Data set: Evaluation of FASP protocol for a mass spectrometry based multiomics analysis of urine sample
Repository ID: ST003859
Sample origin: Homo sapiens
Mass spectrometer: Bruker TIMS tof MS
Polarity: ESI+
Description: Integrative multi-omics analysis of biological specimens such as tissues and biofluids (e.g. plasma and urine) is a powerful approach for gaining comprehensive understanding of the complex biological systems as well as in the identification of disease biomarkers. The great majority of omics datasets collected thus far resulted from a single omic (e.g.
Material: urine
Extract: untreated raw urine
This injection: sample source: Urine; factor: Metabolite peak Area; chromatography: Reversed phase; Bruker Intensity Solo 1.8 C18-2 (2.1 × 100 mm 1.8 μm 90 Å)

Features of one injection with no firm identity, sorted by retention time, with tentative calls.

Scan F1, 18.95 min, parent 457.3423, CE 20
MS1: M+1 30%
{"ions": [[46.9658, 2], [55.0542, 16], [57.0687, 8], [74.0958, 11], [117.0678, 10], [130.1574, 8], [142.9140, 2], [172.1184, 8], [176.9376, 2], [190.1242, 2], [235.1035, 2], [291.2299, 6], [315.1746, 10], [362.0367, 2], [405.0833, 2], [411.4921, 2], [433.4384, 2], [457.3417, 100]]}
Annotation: Low-mass fragments fit 130.1574 C8H20N+, 74.0958 C4H12N+, 57.0687 C4H9+, 55.0542 C4H7+. Ranked ion formulas (unconfirmed): C25H49N2O3S+ 0.10.

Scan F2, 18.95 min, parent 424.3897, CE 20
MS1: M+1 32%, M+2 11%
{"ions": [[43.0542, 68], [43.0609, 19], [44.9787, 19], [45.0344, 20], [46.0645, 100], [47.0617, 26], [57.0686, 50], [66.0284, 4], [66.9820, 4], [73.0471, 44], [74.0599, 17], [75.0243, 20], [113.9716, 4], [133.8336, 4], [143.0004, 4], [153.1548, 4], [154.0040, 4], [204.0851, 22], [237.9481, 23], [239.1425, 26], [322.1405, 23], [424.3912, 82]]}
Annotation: Low-mass fragments fit 74.0599 C3H8NO+, 57.0686 C4H9+, 46.0645 C2H8N+, 45.0344 C2H5O+, 43.0542 C3H7+.

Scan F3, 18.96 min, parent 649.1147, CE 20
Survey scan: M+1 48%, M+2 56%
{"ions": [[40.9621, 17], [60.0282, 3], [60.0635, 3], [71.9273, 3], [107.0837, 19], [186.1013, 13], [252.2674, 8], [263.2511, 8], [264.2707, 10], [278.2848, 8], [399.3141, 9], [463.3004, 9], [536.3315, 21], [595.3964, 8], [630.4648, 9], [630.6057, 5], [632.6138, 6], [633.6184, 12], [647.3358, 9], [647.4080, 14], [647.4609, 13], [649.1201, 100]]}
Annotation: Best ion formula, uncertain: C27H30KO16+. Another ion of the same compound would help confirm this.

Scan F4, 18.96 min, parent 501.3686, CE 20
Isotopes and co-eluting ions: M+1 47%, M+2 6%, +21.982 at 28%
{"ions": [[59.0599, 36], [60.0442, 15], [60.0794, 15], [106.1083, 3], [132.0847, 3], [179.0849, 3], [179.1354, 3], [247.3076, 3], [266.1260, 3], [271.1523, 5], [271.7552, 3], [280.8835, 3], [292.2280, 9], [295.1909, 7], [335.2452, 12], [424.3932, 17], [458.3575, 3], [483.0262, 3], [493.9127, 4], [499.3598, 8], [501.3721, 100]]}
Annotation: Low-mass fragments fit 60.0794 C3H10N+, 60.0442 C2H6NO+, 59.0599 C2H7N2+. Ranked ion formulas (unconfirmed): C27H53N2O4S+ 0.21.

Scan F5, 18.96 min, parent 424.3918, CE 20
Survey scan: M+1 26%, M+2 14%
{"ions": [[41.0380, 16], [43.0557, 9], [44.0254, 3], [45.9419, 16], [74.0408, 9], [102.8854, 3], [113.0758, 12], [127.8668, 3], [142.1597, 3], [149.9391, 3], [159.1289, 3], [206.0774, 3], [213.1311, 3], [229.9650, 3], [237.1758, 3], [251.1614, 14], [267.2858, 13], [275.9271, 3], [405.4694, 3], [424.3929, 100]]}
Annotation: Low-mass fragments fit 142.1597 C9H20N+, 43.0557 C3H7+, 41.0380 C3H5+.

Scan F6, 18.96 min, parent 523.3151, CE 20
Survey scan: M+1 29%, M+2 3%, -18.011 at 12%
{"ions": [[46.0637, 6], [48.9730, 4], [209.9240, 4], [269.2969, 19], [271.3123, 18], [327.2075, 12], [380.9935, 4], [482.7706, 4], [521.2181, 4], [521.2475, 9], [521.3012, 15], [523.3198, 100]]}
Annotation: Low-mass fragments fit 46.0637 C2H8N+. Ranked ion formulas (unconfirmed): C28H47N2O5S+ 0.10.

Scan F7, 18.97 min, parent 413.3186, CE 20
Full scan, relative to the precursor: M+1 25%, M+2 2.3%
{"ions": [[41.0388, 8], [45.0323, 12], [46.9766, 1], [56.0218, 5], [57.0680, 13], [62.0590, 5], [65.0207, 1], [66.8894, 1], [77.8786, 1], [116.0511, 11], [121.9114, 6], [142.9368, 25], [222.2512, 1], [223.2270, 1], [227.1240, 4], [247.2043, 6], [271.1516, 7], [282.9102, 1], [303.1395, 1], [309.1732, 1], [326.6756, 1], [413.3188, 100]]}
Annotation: Low-mass fragments fit 62.0590 C2H8NO+, 57.0680 C4H9+, 45.0323 C2H5O+, 41.0388 C3H5+.

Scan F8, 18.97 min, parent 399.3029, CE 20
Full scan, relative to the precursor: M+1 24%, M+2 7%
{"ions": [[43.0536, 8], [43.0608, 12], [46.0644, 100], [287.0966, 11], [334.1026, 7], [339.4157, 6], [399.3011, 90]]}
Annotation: Low-mass fragments fit 46.0644 C2H8N+, 43.0536 C3H7+.

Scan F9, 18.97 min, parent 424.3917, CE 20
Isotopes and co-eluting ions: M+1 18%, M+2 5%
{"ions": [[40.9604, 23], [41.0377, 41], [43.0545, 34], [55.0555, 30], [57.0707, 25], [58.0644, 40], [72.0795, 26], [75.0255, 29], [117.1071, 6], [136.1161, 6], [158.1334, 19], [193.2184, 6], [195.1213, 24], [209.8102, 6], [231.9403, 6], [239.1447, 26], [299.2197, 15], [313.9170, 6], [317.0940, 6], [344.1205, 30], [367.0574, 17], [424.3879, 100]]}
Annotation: Low-mass fragments fit 72.0795 C4H10N+, 58.0644 C3H8N+, 57.0707 C4H9+, 55.0555 C4H7+, 43.0545 C3H7+, 41.0377 C3H5+. Ranked ion formulas (unconfirmed): C30H50N+ 0.34.

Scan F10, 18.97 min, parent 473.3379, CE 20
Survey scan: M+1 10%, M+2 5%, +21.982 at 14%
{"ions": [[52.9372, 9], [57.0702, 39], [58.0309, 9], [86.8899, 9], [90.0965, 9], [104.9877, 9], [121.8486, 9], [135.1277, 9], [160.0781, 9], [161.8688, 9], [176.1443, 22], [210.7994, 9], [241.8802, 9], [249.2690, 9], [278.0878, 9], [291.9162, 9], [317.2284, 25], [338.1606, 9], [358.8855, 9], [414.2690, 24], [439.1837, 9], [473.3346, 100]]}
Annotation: Precursor loses C3H9N to 414.2690. Low-mass fragments fit 57.0702 C4H9+.

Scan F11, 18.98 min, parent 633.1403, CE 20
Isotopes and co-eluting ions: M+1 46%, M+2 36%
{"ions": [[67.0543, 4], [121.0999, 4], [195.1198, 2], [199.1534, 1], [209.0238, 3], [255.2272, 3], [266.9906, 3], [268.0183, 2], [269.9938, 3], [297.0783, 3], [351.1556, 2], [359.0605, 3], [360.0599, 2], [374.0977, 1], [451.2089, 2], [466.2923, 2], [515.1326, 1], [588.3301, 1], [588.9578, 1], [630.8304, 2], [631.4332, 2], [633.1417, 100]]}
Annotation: Best ion formula, uncertain: C27H30NaO16+. (p = 0.60).
Assigned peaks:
m/z 633.1417 C27H30NaO16+ (precursor)
m/z 195.1198 C8H19O5+
m/z 67.0543 C5H7+

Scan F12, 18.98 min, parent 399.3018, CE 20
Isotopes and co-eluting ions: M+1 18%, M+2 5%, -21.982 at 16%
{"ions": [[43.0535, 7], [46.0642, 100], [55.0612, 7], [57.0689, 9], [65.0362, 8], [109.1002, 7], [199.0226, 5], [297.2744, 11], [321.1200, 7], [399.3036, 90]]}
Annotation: Low-mass fragments fit 57.0689 C4H9+, 46.0642 C2H8N+, 43.0535 C3H7+.

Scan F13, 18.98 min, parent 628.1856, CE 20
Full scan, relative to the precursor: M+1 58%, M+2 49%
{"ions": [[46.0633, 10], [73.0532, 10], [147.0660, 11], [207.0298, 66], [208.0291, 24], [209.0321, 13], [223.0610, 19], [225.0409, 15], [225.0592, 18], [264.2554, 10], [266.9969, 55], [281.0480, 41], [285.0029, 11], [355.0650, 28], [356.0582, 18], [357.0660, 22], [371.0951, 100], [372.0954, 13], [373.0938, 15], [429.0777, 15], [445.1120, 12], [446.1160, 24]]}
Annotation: Best ion formula, uncertain: C27H34NO16+. (p = 0.87).
Assigned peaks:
m/z 371.0951 C16H19O10+
m/z 357.0660 C11H17O13+
m/z 356.0582 C14H14NO10+
m/z 355.0650 C15H15O10+
m/z 281.0480 C9H13O10+
m/z 266.9969 C7H7O11+
m/z 225.0592 C7H13O8+
m/z 147.0660 C6H11O4+
m/z 46.0633 C2H8N+

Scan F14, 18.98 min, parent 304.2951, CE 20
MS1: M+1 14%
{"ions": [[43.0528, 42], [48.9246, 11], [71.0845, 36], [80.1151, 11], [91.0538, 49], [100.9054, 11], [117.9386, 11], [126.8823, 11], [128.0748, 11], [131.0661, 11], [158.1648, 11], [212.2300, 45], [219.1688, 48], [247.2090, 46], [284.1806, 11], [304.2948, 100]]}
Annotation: The ion is C21H38N+. This scan alone may not settle the call.

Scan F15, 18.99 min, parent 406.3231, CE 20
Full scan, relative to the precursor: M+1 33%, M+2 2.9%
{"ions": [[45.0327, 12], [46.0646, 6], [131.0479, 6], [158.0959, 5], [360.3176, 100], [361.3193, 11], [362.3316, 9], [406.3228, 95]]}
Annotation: Best ion formula, uncertain: C23H45NNaO3+. Another ion of the same compound would help confirm this. (p = 0.73).
Assigned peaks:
m/z 406.3228 C23H45NNaO3+ (precursor)
m/z 360.3176 C22H43NNaO+ (CH2O2 lost)
m/z 46.0646 C2H8N+
m/z 45.0327 C2H5O+

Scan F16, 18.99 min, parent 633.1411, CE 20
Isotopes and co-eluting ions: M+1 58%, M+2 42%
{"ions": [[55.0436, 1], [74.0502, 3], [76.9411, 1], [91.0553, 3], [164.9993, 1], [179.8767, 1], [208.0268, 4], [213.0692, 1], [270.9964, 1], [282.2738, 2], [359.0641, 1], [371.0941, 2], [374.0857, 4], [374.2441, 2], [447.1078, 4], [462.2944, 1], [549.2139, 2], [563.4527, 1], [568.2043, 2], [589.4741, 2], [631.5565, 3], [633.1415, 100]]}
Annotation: Best ion formula, uncertain: C27H30NaO16+. Another ion of the same compound would help confirm this.

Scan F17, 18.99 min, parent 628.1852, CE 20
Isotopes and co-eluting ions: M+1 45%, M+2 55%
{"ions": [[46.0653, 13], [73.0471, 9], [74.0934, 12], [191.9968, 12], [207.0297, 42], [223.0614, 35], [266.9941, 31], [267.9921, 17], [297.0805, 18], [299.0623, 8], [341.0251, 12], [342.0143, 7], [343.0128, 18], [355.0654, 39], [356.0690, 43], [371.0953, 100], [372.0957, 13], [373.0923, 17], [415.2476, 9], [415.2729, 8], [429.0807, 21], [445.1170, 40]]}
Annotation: Best ion formula, uncertain: C27H34NO16+. (p = 0.80).
Assigned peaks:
m/z 445.1170 C15H25O15+ (C12H9NO lost)
m/z 429.0807 C14H21O15+ (C13H13NO lost)
m/z 371.0953 C16H19O10+
m/z 356.0690 C7H18NO15+
m/z 355.0654 C15H15O10+
m/z 343.0128 C9H11O14+
m/z 297.0805 C10H17O10+
m/z 267.9921 C6H6NO11+
m/z 207.0297 C10H7O5+
m/z 191.9968 CH6NO10+

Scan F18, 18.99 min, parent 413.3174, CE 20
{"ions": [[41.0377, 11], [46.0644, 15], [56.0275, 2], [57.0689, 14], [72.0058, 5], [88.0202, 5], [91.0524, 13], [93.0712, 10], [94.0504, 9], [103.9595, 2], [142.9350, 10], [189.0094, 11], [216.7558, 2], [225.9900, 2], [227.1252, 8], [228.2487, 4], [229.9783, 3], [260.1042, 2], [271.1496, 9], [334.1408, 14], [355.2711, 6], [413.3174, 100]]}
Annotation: Low-mass fragments fit 93.0712 C7H9+, 72.0058 C2H2NO2+, 57.0689 C4H9+, 46.0644 C2H8N+, 41.0377 C3H5+. The spectrum may be mixed.

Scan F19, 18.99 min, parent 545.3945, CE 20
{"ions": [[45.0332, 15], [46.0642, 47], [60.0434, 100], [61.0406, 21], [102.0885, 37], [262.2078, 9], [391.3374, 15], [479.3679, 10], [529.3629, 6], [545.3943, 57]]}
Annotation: Low-mass fragments fit 60.0434 C2H6NO+, 46.0642 C2H8N+, 45.0332 C2H5O+.

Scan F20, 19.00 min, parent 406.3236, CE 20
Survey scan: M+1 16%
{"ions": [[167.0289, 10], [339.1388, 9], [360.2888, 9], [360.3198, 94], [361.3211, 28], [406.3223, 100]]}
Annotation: Best ion formula, uncertain: C23H45NNaO3+. Another ion of the same compound would help confirm this. (p = 0.79).
Assigned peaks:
m/z 406.3223 C23H45NNaO3+ (precursor)
m/z 360.3198 C22H43NNaO+ (CH2O2 lost)
m/z 360.2888 C21H39NNaO2+ (C2H6O lost)

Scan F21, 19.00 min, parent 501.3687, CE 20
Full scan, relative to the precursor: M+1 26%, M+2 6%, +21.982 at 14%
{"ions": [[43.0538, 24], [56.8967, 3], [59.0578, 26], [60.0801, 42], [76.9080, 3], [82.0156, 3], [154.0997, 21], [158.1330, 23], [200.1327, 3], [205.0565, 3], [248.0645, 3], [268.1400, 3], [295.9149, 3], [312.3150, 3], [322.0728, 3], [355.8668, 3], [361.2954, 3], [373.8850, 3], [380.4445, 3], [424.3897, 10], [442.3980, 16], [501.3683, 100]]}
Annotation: Low-mass fragments fit 60.0801 C3H10N+, 43.0538 C3H7+.

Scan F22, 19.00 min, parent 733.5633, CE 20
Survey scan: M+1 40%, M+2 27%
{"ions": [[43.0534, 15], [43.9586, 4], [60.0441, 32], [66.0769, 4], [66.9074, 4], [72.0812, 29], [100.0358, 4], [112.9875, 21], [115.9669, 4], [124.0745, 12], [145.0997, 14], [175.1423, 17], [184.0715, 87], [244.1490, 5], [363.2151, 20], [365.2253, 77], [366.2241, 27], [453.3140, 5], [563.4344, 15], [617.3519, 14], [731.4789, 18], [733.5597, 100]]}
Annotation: Low-mass fragments fit 72.0812 C4H10N+, 60.0441 C2H6NO+, 43.0534 C3H7+.
